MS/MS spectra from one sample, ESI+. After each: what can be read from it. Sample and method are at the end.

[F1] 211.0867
strong (>30%): 115.055 [C9H7+] 89.039 [C7H5+] 65.039 [C5H5+]
medium (5-30%): 114.045 88.029 114.034 63.023 [C5H3+] 140.051 116.052 139.042 139.054 [C11H7+] 90.044 141.057 113.040 [C9H5+]
Annotation: Ion C13H11N2O+, likely [M+H]+ of C13H10N2O; structure open. This scan alone may not settle the call. (p = 0.82). RT = 115 s

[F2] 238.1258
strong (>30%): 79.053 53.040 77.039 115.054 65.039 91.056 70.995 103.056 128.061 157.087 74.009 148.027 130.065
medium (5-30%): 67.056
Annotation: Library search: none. Ranked ion formulas (unconfirmed): C13H20NOS+ 0.72. The first would be C13H19NOS as [M+H]+. Assuming C13H20NOS+: assigned ions: 130.065 C9H8N+, 115.054 C9H7+, 103.056 C5H11S+, 91.056 C7H7+, 79.053 C6H7+, 77.039 C6H5+, 70.995 C3H3S+, 67.056 C5H7+, 65.039 C5H5+, 53.040 C4H5+. RT = 115 s

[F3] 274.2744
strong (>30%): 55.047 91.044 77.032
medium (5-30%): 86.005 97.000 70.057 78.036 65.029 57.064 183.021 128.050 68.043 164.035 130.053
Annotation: Best ion formula, uncertain: C16H36NO2+. This scan alone may not settle the call. Much of the strong signal is not assigned to this ion. RT = 116 s

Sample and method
Organism or sample type: Antarctic bacteria
Instrument: Agilent QTOF
Study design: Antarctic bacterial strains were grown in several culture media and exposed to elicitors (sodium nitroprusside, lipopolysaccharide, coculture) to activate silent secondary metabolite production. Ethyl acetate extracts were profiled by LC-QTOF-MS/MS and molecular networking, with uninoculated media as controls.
Medium: IMA
Project: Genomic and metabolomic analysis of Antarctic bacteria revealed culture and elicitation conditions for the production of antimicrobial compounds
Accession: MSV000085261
